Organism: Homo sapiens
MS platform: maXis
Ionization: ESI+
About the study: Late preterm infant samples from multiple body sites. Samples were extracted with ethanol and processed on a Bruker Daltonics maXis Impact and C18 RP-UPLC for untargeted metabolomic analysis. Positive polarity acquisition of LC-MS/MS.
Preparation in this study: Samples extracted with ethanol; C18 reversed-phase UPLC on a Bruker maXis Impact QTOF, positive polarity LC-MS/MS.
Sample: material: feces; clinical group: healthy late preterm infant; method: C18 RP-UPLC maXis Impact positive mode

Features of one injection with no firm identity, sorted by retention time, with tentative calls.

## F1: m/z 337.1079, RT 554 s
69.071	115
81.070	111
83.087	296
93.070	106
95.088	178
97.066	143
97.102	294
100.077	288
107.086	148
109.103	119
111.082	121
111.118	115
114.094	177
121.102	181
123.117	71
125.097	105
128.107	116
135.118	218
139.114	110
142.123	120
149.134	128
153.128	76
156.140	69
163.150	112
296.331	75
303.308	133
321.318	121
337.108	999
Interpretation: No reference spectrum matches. No confident formula. Low-mass fragments fit 153.128 C10H17O+, 142.123 C8H16NO+, 135.118 C10H15+, 123.117 C9H15+, 121.102 C9H13+, 107.086 C8H11+, 97.102 C7H13+, 93.070 C7H9+, 81.070 C6H9+, 69.071 C5H9+.

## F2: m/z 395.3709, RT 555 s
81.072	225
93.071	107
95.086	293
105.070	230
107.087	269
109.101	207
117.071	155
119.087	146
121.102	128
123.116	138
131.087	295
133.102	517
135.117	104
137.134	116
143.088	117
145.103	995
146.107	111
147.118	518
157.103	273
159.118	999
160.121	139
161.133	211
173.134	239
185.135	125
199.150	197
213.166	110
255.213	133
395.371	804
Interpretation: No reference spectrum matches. No confident formula. Low-mass fragments fit 161.133 C12H17+, 135.117 C10H15+, 133.102 C10H13+, 123.116 C9H15+, 121.102 C9H13+, 109.101 C8H13+, 105.070 C8H9+, 95.086 C7H11+, 93.071 C7H9+.

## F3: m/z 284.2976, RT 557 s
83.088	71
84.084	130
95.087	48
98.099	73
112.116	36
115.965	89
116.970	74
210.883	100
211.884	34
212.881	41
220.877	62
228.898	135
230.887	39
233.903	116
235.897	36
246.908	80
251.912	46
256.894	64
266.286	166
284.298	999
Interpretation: Likely inorganic or metal-containing ion. A better scan would help confirm this.

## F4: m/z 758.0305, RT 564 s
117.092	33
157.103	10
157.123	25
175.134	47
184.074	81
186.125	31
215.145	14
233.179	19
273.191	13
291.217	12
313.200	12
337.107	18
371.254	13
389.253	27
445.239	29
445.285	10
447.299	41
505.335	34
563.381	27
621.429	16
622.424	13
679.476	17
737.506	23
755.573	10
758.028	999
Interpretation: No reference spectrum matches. No confident formula. Low-mass fragments fit 157.123 C9H17O2+, 117.092 C6H13O2+.

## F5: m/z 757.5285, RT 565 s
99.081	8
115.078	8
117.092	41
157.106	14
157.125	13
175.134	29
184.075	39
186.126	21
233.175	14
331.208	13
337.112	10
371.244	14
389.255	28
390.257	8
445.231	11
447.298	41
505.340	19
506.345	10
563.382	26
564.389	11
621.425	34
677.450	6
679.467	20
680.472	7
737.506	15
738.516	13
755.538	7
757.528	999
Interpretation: Best ion formula, uncertain: C42H75N2NaO6P+. This ion alone may not settle the call.
Peak formulas, by exact mass: 99.081 C6H11O+ | 184.075 C12H10NO+ | 757.528 C42H75N2NaO6P+ precursor

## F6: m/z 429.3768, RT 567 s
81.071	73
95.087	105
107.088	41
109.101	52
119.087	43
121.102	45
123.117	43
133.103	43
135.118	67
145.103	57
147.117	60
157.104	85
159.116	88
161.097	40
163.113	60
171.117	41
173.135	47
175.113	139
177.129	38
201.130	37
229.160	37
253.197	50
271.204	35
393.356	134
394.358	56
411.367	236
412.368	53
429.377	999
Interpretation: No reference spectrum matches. No confident formula. Losses from the precursor: H2O to 411.367, 2 H2O to 393.356. Low-mass fragments fit 171.117 C13H15+, 163.113 C11H15O+, 159.116 C12H15+, 147.117 C11H15+, 135.118 C10H15+, 123.117 C9H15+, 121.102 C9H13+, 109.101 C8H13+, 81.071 C6H9+.

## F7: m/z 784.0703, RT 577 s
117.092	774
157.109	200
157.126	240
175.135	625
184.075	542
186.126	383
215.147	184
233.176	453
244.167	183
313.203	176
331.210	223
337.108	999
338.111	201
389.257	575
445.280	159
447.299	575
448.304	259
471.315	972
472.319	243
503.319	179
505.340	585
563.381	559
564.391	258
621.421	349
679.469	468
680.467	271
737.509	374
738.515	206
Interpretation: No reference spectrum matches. No confident formula. Low-mass fragments fit 117.092 C6H13O2+.

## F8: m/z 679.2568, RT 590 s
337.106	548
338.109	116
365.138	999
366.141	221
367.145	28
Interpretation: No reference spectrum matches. Formula candidates: C33H43O15+ (93% of fragment height); C31H44NaO15+ (96% of fragment height). If right, neutral C33H42O15, [M+H]+. Assuming C33H43O15+: fragment formulas: 365.138 C22H21O5+, 337.106 C20H17O5+.

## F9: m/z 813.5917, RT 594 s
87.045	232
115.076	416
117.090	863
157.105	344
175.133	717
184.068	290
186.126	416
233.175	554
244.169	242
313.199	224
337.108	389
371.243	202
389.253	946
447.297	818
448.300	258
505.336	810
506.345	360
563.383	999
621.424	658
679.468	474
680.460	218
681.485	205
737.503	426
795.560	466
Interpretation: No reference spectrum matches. No confident formula. Low-mass fragments fit 115.076 C6H11O2+, 87.045 C4H7O2+.

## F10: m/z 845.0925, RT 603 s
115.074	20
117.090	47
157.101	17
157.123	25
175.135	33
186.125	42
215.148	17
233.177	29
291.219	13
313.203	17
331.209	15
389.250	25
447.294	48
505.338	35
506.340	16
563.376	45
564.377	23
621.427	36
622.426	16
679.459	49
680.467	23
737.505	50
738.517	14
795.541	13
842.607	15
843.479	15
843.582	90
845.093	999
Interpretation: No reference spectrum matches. No confident formula. Low-mass fragments fit 157.123 C9H17O2+, 157.101 C12H13+.

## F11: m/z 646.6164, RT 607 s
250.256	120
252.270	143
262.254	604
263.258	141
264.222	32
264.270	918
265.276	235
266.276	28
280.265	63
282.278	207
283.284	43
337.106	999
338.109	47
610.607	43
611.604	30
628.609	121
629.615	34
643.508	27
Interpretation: The ion is C42H80NO3+. A better scan would help confirm this.

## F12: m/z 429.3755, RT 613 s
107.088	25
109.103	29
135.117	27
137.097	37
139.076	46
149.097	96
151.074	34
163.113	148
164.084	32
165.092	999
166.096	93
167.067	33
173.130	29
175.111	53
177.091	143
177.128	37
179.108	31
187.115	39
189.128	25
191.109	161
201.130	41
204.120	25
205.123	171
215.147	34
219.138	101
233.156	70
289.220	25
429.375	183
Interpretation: Best ion formula, uncertain: C29H49O2+. A better scan would help confirm this.
Ranked candidates for C29H48O2 [M+H]+: C=C(C)CCCC(C)CCCC(C)CCCC1(C)CCc2c(C)c(O)c(C)c(C)c2O1, p=28% | something else, p=72%
Peak formulas, by exact mass: 139.076 C8H11O2+ | 165.092 C10H13O2+ | 175.111 C12H15O+ | 177.091 C11H13O2+ | 205.123 C13H17O2+ | 219.138 C14H19O2+ | 429.375 C29H49O2+ precursor

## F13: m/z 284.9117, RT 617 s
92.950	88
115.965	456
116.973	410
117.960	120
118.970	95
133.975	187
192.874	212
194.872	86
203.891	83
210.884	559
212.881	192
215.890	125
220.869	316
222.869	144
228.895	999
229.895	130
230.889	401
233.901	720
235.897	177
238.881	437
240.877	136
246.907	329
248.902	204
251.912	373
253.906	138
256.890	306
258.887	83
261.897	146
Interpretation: Likely inorganic or metal-containing ion.

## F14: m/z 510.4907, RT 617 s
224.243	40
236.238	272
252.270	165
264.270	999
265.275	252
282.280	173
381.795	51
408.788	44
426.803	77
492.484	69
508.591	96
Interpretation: A weak lead: Cer 32:1;O2, C32H63NO3, [M+H]+.
Peak formulas, by exact mass: 236.238 C16H30N+ | 264.270 C18H34N+ | 282.280 C18H36NO+

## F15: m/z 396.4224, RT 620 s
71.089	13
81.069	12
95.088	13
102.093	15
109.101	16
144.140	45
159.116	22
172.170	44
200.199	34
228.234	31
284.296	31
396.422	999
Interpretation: Ion C26H54NO+, likely [M+H]+ of C26H53NO; structure open.

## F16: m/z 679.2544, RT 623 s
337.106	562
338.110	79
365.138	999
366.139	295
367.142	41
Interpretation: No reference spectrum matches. Formula candidates: C28H43N2O17+ (100% of fragment height); C31H44NaO15+ (100% of fragment height).

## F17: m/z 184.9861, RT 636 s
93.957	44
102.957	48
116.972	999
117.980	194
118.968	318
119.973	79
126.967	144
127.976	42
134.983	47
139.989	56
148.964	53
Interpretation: Likely inorganic or metal-containing ion.

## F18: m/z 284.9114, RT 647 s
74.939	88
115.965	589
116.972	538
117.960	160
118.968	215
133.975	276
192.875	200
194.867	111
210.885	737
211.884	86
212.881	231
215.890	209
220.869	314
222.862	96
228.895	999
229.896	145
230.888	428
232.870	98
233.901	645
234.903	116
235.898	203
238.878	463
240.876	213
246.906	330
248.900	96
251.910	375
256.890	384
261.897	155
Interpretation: Likely inorganic or metal-containing ion.

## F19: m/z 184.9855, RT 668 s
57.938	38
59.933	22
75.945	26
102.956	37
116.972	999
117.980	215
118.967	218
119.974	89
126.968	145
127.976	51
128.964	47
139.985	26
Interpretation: Likely inorganic or metal-containing ion.
